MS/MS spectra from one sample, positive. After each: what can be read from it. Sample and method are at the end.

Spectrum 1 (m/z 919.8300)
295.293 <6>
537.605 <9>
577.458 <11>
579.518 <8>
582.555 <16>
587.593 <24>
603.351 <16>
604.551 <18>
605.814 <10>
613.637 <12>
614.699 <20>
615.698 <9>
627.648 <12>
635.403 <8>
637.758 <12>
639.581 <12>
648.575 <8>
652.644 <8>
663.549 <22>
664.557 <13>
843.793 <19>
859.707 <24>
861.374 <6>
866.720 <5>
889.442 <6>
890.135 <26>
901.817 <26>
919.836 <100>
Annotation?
Ion formula probably C57H109N2O6+. The selected precursor is its M+2 isotope peak. Observed at 1676 s.

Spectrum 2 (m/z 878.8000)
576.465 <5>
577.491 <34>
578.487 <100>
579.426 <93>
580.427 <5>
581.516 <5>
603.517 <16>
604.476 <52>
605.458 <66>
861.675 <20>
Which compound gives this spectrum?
Ion formula probably C55H106NO6+. The selected precursor is its M+2 isotope peak. Observed at 1680 s.

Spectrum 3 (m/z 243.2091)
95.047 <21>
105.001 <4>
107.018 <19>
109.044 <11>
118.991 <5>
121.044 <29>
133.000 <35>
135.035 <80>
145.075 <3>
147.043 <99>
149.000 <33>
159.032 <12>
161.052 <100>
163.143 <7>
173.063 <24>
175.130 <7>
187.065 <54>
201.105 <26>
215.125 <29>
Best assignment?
Ion formula C18H27+; adduct and structure open. This scan alone may not settle the call. Some main peaks are unassigned, so the spectrum may be mixed. Observed at 1692 s.

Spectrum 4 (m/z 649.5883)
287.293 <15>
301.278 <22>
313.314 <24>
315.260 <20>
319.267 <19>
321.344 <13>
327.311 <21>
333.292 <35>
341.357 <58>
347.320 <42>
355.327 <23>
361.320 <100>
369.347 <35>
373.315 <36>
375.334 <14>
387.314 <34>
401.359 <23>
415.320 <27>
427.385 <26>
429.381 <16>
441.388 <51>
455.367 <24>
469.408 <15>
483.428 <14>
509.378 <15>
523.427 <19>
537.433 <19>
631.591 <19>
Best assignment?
Ion formula probably C45H77O2+. This scan alone may not settle the call. Some main peaks are unassigned, so the spectrum may be mixed. Observed at 1692 s.

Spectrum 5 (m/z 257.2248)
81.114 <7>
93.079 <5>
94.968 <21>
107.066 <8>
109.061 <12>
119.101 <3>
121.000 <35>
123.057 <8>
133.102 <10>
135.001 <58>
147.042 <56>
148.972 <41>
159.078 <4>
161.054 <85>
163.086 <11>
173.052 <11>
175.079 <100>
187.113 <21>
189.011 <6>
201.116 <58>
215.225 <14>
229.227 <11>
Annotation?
Ion formula C19H29+; adduct and structure open. This scan alone may not settle the call. Some main peaks are unassigned, so the spectrum may be mixed. Observed at 1693 s.

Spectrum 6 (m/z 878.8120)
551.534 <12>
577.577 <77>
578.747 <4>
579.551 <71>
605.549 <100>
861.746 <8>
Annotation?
Ion formula probably C55H108NO6+. This scan alone may not settle the call. Confidence 0.70. Observed at 1698 s.
Fragment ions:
  605.549 = C39H73O4+

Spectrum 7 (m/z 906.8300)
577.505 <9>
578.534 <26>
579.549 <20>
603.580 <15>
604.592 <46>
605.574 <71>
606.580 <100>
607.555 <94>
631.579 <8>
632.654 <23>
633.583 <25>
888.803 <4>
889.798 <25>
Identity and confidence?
Ion formula probably C57H110NO6+. The selected precursor is its M+2 isotope peak. Observed at 1698 s.

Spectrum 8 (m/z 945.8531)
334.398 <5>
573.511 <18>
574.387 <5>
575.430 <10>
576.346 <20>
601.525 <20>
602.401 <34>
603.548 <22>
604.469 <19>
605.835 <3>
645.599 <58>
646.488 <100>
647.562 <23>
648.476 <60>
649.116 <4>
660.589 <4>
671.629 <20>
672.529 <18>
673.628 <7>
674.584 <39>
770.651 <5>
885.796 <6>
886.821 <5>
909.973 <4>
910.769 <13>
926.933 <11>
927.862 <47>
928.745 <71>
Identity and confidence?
Ion formula probably C59H113N2O6+. This ion alone may not settle the call. Some main peaks are unassigned, so the spectrum may be mixed. Observed at 1701 s.

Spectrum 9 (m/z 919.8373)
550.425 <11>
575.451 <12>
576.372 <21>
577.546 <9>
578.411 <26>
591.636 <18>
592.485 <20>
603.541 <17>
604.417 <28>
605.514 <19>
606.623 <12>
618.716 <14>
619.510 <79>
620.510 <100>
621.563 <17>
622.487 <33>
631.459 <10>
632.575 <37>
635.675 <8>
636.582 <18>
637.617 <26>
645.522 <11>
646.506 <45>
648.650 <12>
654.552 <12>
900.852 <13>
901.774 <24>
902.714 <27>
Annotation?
Ion formula probably C57H111N2O6+. This ion alone may not settle the call. Observed at 1701 s.

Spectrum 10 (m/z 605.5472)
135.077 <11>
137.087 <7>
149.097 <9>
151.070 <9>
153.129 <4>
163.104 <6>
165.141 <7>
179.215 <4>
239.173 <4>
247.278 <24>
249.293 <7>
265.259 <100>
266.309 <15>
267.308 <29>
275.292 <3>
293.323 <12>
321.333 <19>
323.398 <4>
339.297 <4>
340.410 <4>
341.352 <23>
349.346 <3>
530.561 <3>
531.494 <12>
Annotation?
Ion formula C39H73O4+; adduct and structure open. This scan alone may not settle the call. Observed at 1703 s.

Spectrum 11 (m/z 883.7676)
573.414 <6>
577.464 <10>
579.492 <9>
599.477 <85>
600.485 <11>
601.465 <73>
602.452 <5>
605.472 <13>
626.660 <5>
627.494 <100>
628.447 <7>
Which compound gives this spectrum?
Ion formula C55H104NaO6+; adduct and structure open. This scan alone may not settle the call. Observed at 1704 s.

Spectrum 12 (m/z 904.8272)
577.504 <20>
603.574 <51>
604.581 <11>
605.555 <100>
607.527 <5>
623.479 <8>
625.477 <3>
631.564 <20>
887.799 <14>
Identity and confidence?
Ion formula C57H110NO6+; adduct and structure open. Observed at 1718 s.

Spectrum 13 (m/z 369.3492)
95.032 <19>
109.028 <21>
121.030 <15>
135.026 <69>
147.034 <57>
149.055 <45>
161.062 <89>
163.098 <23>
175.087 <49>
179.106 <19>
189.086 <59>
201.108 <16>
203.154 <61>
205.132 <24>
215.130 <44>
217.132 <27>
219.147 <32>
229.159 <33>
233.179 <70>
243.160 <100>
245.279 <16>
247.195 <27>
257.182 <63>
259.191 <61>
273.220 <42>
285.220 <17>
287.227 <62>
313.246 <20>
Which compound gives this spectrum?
Ion formula C27H45+; adduct and structure open. This scan alone may not settle the call. Some main peaks are unassigned, so the spectrum may be mixed. Observed at 1722 s.

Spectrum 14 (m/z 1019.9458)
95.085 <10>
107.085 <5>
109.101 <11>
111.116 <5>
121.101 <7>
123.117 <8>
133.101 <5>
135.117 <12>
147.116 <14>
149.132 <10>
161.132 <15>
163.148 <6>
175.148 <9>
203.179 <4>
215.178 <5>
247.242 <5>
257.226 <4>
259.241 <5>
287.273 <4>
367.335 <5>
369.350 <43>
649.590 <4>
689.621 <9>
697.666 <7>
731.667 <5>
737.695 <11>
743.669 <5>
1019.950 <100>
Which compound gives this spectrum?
C72H123O2+; most likely C72H122O2 as [M+H]+. No structure assigned. This scan alone may not settle the call. Confidence 0.71. Observed at 1722 s.
Chance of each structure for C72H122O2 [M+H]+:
  0.25 CC(C)CCCC(C)C1CCC2C3CC=C4CC(CCCCCCCCC=CCCCCCCCC(=O)OC5CCC6(C)C(=CCC7C6CCC6(C)C(C(C)CCCC(C)C)CCC76)C5)CCC4(C)C3CCC12C
  0.75 none of these
Fragment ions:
  95.085 = C7H11+
  107.085 = C8H11+
  109.101 = C8H13+
  111.116 = C8H15+
  121.101 = C9H13+
  123.117 = C9H15+
  133.101 = C10H13+
  135.117 = C10H15+
  147.116 = C11H15+
  149.132 = C11H17+
  161.132 = C12H17+
  163.148 = C12H19+
  175.148 = C13H19+
  203.179 = C15H23+
  215.178 = C16H23+
  247.242 = C18H31+
  257.226 = C19H29+
  259.241 = C19H31+
  287.273 = C21H35+
  367.335 = C27H43+
  369.350 = C27H45+
  649.590 = C45H77O2+
  689.621 = C48H81O2+
  697.666 = C51H85+
  731.667 = C51H87O2+
  737.695 = C54H89+
  743.669 = C52H87O2+
  1019.950 = C72H123O2+ precursor

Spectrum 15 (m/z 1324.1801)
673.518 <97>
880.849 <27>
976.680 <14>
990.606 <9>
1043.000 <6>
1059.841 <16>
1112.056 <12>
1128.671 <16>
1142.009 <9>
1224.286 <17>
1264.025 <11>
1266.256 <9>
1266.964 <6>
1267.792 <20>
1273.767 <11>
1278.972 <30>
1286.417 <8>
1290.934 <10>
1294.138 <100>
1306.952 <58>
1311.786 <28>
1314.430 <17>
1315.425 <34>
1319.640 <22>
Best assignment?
Ion formula C90H156NaO4+; adduct and structure open. This ion alone may not settle the call. Observed at 1727 s.

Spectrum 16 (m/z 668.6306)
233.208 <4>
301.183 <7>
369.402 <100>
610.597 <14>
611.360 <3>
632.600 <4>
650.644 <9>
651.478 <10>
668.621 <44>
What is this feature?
Ion formula C45H82NO2+; adduct and structure open. This scan alone may not settle the call. Some main peaks are unassigned, so the spectrum may be mixed. Observed at 1729 s.

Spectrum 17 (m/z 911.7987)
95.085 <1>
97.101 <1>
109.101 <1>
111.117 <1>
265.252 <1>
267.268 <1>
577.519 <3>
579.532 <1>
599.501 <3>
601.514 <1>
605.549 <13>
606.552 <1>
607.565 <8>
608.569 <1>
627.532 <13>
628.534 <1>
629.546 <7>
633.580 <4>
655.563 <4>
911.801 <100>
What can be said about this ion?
C57H108NaO6+; most likely C57H108O6 as [M+Na]+. No structure assigned. Confidence 0.87. Observed at 1730 s.
Fragment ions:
  95.085 = C7H11+
  97.101 = C7H13+
  109.101 = C8H13+
  111.117 = C8H15+
  265.252 = C18H33O+
  267.268 = C18H35O+
  577.519 = C37H69O4+
  599.501 = C37H68NaO4+
  601.514 = C37H70NaO4+
  605.549 = C39H73O4+
  607.565 = C39H75O4+
  627.532 = C39H72NaO4+
  655.563 = C41H76NaO4+
  911.801 = C57H108NaO6+ precursor

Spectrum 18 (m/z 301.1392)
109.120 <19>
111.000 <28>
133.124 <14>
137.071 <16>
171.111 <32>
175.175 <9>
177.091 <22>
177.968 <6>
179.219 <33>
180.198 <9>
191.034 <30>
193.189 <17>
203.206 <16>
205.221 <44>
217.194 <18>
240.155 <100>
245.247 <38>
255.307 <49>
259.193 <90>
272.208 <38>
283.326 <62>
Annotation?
Ion formula probably C16H22NaO4+. This scan alone may not settle the call. Observed at 1735 s.

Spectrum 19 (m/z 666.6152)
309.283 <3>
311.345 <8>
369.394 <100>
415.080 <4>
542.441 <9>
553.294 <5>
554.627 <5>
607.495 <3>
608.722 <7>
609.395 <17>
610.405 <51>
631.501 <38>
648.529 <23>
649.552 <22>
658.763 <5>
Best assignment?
Ion formula C45H80NO2+; adduct and structure open. This scan alone may not settle the call. Some main peaks are unassigned, so the spectrum may be mixed. Observed at 1736 s.

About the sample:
Organism or sample type: Homo sapiens
Mass spectrometer: LTQ Velos ETD
Method: LC-MS/MS lipidomics, positive mode
Clinical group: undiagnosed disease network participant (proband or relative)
Material: blood plasma
Study: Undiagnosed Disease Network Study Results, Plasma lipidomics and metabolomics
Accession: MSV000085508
